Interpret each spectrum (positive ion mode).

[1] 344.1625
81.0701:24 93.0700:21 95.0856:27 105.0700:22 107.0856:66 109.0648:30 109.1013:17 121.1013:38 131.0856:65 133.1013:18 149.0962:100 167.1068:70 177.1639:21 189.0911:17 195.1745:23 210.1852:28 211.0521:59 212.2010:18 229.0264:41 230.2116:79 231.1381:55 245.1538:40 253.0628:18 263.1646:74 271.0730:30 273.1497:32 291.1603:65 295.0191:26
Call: Small ions: 167.1068 C10H15O2+, 149.0962 C10H13O+, 133.1013 C10H13+, 131.0856 C10H11+, 121.1013 C9H13+, 109.1013 C8H13+, 109.0648 C7H9O+, 107.0856 C8H11+, 105.0700 C8H9+, 95.0856 C7H11+, 93.0700 C7H9+, 81.0701 C6H9+. Eluted at 560 s.

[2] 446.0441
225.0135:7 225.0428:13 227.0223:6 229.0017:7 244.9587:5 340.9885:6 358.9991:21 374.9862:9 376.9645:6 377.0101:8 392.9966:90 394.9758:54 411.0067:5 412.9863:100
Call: Likely metal adduct ion. (p = 0.50). Eluted at 561 s.

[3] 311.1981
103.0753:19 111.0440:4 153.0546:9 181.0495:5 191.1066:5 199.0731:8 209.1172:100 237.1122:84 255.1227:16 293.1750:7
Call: Small ions: 153.0546 C8H9O3+, 103.0753 C5H11O2+. Eluted at 562 s.

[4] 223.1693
79.0544:12[C6H7+] 81.0701:32[C6H9+] 85.0649:17[C5H9O+] 91.0542:9[C7H7+] 93.0699:32[C7H9+] 95.0856:80[C7H11+] 97.0648:24[C6H9O+] 99.0805:22[C6H11O+] 105.0699:28[C8H9+] 107.0856:46[C8H11+] 109.1013:20[C8H13+] 111.0805:16[C7H11O+] 119.0856:15[C9H11+] 121.1012:23[C9H13+] 123.0805:18[C8H11O+] 131.0856:30 133.1012:10[C10H13+] 145.1012:42[C11H13+] 147.1169:26[C11H15+] 149.0234:80 149.0961:10[C10H13O+] 159.1170:21[C12H15+] 161.1326:23[C12H17+] 163.1482:11[C12H19+] 177.0548:17 187.1482:100[C14H19+] 205.1588:77[C14H21O+] 223.1693:84[C14H23O2+ precursor]
Call: Ion C14H23O2+, likely [M+H]+ of C14H22O2; structure open. (p = 0.75). Eluted at 557 s.

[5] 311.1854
103.0754:21[C5H11O2+] 111.0440:4[C6H7O2+] 153.0546:9[C8H9O3+] 181.0495:5[C9H9O4+] 191.1066:5[C12H15O2+] 199.0731:10 209.1172:100[C12H17O3+] 237.1122:81[C13H17O4+] 255.1227:16[C13H19O5+] 293.1751:6[C17H25O4+] 311.1851:5[C17H27O5+ precursor]
Call: Best ion formula, uncertain: C17H27O5+. (p = 0.83). Eluted at 561 s.

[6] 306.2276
95.0856:7[C7H11+] 99.0441:12[C5H7O2+] 103.0390:8[C4H7O3+] 103.0754:12[C5H11O2+] 109.1013:20[C8H13+] 119.0856:9[C9H11+] 121.1013:4[C9H13+] 130.1591:7 137.0962:10[C9H13O+] 154.1227:6[C9H16NO+] 177.1275:17[C12H17O+] 181.1225:6 199.1330:100 213.1487:95[C12H21O3+] 243.1589:8[C13H23O4+] 274.2014:10[C14H28NO4+]
Call: Composition C15H32NO5+; not identified further. This ion alone may not settle the call. (p = 0.94). Eluted at 562 s.

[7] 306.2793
95.0856:10[C7H11+] 99.0441:6 109.1012:8[C8H13+] 119.0856:5[C9H11+] 130.1591:40[C8H20N+] 137.0961:6[C9H13O+] 177.1274:100[C12H17O+] 199.1329:29 213.1486:27 306.2791:43[C20H36NO+ precursor]
Call: Ion C20H36NO+, likely [M+H]+ of C20H35NO; structure open. (p = 0.83). Eluted at 559 s.
Candidates for C20H35NO [M+H]+, with the chance of each: 2-tert-butyl-6-[(dibutylamino)methyl]-4-methylphenol, CCCCN(CCCC)Cc1cc(C)cc(C(C)(C)C)c1O: 0.10 | none of these: 0.90

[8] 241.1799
81.0701:8[C6H9+] 83.0493:5[C5H7O+] 95.0856:13[C7H11+] 107.0856:7[C8H11+] 109.1012:9[C8H13+] 121.1012:11[C9H13+] 123.0805:9[C8H11O+] 135.1169:6[C10H15+] 139.0756:9[C8H11O2+] 139.1118:73[C9H15O+] 157.1224:5[C9H17O2+] 167.1069:10[C10H15O2+] 177.1639:7[C13H21+] 191.1795:5 195.1745:10[C13H23O+] 205.1588:5[C14H21O+] 209.0598:100 223.1694:18[C14H23O2+] 241.1802:95[C14H25O3+ precursor]
Call: Ion C14H25O3+, likely [M+H]+ of C14H24O3; structure open. (p = 0.86). Eluted at 559 s.

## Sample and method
Source given for the study: environmental samples
MS platform: Q Exactive
Preparation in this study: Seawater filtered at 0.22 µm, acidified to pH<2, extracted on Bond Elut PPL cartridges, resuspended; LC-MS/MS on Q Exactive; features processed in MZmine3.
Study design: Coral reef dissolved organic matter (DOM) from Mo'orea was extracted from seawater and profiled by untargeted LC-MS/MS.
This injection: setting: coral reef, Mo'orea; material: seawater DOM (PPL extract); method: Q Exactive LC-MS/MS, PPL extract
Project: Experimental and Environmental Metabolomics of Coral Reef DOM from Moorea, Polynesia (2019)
